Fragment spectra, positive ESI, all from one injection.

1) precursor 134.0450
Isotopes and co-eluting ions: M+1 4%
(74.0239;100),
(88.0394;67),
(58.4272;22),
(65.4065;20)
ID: [M+H]+ of C4H7NO4; probably Aspartic acid, NC(CC(=O)O)C(=O)O or a near isomer. Likely class: Carboxylic acids and derivatives. Observed at 9.5 min. CE 40.
Ranked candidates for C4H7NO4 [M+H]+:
46% Aspartic acid, NC(CC(=O)O)C(=O)O
54% none of these
Peaks:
88.0394 = C3H6NO2+ (CH2O2 lost)
74.0239 = C2H4NO2+ (C2H4O2 lost)

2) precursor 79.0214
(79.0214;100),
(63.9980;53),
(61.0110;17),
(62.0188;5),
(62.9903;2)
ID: [M+H]+ of C2H6OS; probably Dimethyl sulfoxide, C[S+](C)[O-] or a near isomer. The spectrum may be mixed. Observed at 9.4 min. CE 40.
Ranked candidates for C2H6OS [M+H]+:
45% Dimethyl sulfoxide, C[S+](C)[O-]
55% none of these
Peaks:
79.0214 = C2H7OS+ (precursor)
62.9903 = CH3OS+ (CH4 lost)
61.0110 = C2H5S+ (H2O lost)

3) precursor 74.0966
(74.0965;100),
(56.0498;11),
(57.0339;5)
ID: Composition C4H12N+; not identified further. The spectrum may be mixed. Observed at 8.9 min. CE 40.

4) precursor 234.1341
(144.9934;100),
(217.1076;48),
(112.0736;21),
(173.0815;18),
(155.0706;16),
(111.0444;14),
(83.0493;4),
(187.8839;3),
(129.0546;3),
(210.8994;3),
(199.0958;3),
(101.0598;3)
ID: Composition C10H20NO5+; not identified further. The spectrum may be mixed. Observed at 8.9 min. CE 40.

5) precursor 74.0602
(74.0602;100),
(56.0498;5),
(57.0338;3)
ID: C3H8NO+; most likely C3H7NO as [M+H]+. No structure assigned. The spectrum may be mixed. Observed at 9.6 min. CE 40.
Ranked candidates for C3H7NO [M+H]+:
22% Aminoacetone, CC(=O)CN
9% Propanamide, CCC(N)=O
3% 2-aminoprop-2-en-1-ol, C=C(N)CO
66% none of these
Peaks:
74.0602 = C3H8NO+ (precursor)
57.0338 = C3H5O+ (NH3 lost)
56.0498 = C3H6N+ (H2O lost)

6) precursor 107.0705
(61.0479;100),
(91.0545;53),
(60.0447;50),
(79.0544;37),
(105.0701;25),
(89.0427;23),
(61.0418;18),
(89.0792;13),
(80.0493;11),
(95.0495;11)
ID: Ion formula probably C4H11O3+. This spectrum alone may not be enough to confirm it. Some main peaks are unassigned, so the spectrum may be mixed. The spectrum may be mixed. Observed at 9.5 min. CE 40.

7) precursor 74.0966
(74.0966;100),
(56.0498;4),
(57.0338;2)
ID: Composition C4H12N+; not identified further. Observed at 9.3 min. CE 40.

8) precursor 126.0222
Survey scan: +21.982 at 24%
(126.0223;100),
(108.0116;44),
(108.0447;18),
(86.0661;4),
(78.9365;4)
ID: Likely Taurine, NCCS(=O)(=O)O (C2H7NO3S, [M+H]+). Likely class: Organic sulfonic acids and derivatives. Observed at 8.9 min. CE 40.
Ranked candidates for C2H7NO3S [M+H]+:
90% Taurine, NCCS(=O)(=O)O
10% none of these
Peaks:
126.0223 = C2H8NO3S+ (precursor)
108.0116 = C2H6NO2S+ (H2O lost)

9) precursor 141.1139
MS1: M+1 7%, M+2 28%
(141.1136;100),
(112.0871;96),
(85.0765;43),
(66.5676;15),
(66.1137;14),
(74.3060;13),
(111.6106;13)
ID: [M+H]+ of C6H12N4; probably Methenamine, C1N2CN3CN1CN(C2)C3 or a near isomer. Observed at 9.3 min. CE 40.
Ranked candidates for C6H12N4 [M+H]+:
32% Methenamine, C1N2CN3CN1CN(C2)C3
68% none of these
Peaks:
141.1136 = C6H13N4+ (precursor)
112.0871 = C5H10N3+ (CH3N lost)
85.0765 = C4H9N2+ (C2H4N2 lost)

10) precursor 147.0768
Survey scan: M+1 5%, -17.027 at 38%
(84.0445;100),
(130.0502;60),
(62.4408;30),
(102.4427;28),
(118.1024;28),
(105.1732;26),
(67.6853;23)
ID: Composition C5H11N2O3+; not identified further. Observed at 9.5 min. CE 40.
Ranked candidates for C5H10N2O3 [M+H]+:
36% Glutamine, NC(=O)CCC(N)C(=O)O
64% none of these
Peaks:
130.0502 = C5H8NO3+ (NH3 lost)
84.0445 = C4H6NO+ (CH5NO2 lost)

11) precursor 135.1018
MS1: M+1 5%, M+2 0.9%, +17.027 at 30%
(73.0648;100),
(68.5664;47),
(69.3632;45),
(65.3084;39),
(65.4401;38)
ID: Composition C6H15O3+; not identified further. This scan alone may not settle the call. Some main peaks are unassigned, so the spectrum may be mixed. Observed at 9.5 min. CE 40.

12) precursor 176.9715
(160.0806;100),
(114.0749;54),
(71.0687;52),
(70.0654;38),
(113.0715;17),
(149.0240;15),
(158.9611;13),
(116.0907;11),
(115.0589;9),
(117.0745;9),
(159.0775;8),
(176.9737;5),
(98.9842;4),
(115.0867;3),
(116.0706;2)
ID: Unknown. The spectrum may be mixed. Observed at 9.6 min. CE 40.

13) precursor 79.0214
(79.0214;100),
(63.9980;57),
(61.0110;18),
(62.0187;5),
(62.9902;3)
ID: [M+H]+ of C2H6OS; probably Dimethyl sulfoxide, C[S+](C)[O-] or a near isomer. Observed at 9.6 min. CE 40.
Ranked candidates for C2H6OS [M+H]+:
45% Dimethyl sulfoxide, C[S+](C)[O-]
55% none of these
Peaks:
79.0214 = C2H7OS+ (precursor)
62.9902 = CH3OS+ (CH4 lost)
61.0110 = C2H5S+ (H2O lost)

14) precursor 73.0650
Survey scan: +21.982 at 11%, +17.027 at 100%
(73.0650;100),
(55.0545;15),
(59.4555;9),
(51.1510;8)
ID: Composition C4H9O+; not identified further. Another ion of the same compound would help confirm this. Observed at 9.5 min. CE 40.

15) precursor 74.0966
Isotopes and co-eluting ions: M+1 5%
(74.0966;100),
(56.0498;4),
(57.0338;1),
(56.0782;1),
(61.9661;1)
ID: Composition C4H12N+; not identified further. Observed at 9.5 min. CE 40.

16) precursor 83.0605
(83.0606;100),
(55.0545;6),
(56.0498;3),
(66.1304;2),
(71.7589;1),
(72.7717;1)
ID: C4H7N2+; most likely C4H6N2 as [M+H]+. No structure assigned. Observed at 9.6 min. CE 40.

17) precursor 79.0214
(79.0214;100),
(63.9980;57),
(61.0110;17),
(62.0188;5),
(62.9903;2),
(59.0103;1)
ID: [M+H]+ of C2H6OS; probably Dimethyl sulfoxide, C[S+](C)[O-] or a near isomer. Observed at 9.3 min. CE 40.
Ranked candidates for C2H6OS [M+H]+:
45% Dimethyl sulfoxide, C[S+](C)[O-]
55% none of these
Peaks:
79.0214 = C2H7OS+ (precursor)
62.9903 = CH3OS+ (CH4 lost)
61.0110 = C2H5S+ (H2O lost)

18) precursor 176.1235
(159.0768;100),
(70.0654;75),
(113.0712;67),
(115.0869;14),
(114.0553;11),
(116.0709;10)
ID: By mass alone: 70.0654 C4H8N+. Commonly read as 70.0654 (proline immonium), though other structures fit. The spectrum may be mixed. Observed at 9.6 min. CE 40.

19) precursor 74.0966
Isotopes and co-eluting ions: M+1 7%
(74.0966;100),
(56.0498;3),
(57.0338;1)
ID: Composition C4H12N+; not identified further. Observed at 9.6 min. CE 40.

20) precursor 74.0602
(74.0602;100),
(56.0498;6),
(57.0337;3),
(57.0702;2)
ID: C3H8NO+; most likely C3H7NO as [M+H]+. No structure assigned. The spectrum may be mixed. Observed at 9.4 min. CE 40.
Ranked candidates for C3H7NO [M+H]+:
18% Aminoacetone, CC(=O)CN
82% none of these
Peaks:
74.0602 = C3H8NO+ (precursor)
57.0337 = C3H5O+ (NH3 lost)
56.0498 = C3H6N+ (H2O lost)

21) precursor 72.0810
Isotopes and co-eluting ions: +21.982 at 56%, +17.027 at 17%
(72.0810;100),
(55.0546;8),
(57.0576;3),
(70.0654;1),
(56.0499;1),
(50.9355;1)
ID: Composition C4H10N+; not identified further. Observed at 9.5 min. CE 40.
Peaks:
72.0810 = C4H10N+ (precursor)
56.0499 = C3H6N+ (CH4 lost)
55.0546 = C4H7+ (NH3 lost)

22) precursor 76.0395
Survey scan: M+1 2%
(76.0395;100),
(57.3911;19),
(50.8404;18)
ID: Composition C2H6NO2+; not identified further. This scan alone may not settle the call. Observed at 9.5 min. CE 40.

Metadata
Acquired on: Thermo Q Exactive HF-X Orbitrap
Preparation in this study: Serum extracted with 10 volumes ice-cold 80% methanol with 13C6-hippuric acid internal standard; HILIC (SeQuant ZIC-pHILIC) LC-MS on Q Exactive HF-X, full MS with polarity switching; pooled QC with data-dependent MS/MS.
Run type: pooled QC
Method: positive ion data-dependent MS/MS
Run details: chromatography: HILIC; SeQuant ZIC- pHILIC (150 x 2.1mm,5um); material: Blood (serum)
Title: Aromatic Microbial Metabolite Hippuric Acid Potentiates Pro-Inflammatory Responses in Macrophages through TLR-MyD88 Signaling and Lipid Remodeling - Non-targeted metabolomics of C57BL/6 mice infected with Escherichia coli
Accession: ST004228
